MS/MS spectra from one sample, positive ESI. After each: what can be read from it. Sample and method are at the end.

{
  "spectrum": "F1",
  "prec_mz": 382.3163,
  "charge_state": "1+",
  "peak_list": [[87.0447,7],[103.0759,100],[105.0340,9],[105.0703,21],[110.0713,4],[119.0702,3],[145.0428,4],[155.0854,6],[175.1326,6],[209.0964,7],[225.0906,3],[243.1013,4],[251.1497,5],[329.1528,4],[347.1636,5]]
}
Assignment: Small ions: 105.0703 C8H9+, 103.0759 C5H11O2+, 87.0447 C4H7O2+. RT = 381 s

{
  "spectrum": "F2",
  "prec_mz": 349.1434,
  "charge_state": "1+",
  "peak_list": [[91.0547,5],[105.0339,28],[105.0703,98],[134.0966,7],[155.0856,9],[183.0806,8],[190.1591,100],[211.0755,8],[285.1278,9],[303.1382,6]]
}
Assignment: Ion formula C22H21O4+; adduct and structure open. (p = 0.99). RT = 381 s

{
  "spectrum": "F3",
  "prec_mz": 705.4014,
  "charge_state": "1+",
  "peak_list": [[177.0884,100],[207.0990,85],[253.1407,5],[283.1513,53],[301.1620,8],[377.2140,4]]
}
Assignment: Formula candidates: C33H62NaO14+ (score 0.28, explains 100%). RT = 382 s

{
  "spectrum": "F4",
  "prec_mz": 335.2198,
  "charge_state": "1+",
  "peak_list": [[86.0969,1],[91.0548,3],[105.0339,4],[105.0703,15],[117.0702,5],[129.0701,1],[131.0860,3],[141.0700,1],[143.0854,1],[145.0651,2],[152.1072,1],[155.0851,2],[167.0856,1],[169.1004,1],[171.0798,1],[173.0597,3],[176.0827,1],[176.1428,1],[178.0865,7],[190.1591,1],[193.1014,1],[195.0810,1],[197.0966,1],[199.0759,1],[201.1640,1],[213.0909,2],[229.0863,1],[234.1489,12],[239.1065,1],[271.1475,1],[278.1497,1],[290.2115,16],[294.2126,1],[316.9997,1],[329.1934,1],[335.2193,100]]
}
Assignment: Small ions: 117.0702 C9H9+, 105.0703 C8H9+, 91.0548 C7H7+. RT = 384 s

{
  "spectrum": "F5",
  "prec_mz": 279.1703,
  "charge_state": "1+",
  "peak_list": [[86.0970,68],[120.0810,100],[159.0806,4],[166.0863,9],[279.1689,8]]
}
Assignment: [M+H]+ of C15H22N2O3; a weak lead is H-Phe-Leu-OH, CC(C)CC(NC(=O)C(N)Cc1ccccc1)C(=O)O or something close to it. (p = 0.54). RT = 385 s

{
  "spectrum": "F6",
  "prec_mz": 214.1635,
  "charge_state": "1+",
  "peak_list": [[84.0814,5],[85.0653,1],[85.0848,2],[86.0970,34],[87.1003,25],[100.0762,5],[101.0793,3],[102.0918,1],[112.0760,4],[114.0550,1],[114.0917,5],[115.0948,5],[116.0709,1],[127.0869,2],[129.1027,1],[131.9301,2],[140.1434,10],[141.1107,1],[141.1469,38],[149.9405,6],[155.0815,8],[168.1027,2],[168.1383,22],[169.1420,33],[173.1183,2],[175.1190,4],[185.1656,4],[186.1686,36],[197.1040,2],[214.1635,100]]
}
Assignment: Neutral losses: CO to 186.1686, CH3NO to 169.1420. Small ions: 140.1434 C9H18N+, 86.0970 C5H12N+, 84.0814 C5H10N+. RT = 387 s

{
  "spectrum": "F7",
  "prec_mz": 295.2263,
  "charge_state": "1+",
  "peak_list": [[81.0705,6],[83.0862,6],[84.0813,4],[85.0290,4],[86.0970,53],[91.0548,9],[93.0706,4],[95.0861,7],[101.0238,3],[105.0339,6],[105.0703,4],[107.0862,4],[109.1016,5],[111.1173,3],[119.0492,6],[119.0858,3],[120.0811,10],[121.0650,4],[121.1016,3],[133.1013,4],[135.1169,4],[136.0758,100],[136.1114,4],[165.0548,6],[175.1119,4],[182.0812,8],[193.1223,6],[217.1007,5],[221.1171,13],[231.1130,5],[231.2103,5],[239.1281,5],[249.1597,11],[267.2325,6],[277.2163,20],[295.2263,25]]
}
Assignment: Neutral losses: H2O to 277.2163. Small ions: 95.0861 C7H11+, 91.0548 C7H7+, 86.0970 C5H12N+. RT = 388 s

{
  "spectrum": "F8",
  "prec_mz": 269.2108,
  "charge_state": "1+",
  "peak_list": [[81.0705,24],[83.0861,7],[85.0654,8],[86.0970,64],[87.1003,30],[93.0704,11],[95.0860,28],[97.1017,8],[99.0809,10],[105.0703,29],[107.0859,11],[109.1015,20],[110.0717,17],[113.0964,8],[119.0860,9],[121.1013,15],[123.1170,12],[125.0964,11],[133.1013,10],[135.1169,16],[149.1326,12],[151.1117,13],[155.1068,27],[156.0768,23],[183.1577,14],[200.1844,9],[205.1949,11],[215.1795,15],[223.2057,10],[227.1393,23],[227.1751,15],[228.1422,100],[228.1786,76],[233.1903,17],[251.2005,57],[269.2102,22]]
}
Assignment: Neutral losses: H2O to 251.2005, 2 H2O to 233.1903, 3 H2O to 215.1795, CH2O2 + H2O to 205.1949. Small ions: 155.1068 C9H15O2+, 95.0860 C7H11+, 81.0705 C6H9+. RT = 389 s

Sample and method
Mass spectrometer: Q Exactive
Medium: iron-supplemented medium
Run type: medium control
Extract: PPL SPE, not acidified
Title: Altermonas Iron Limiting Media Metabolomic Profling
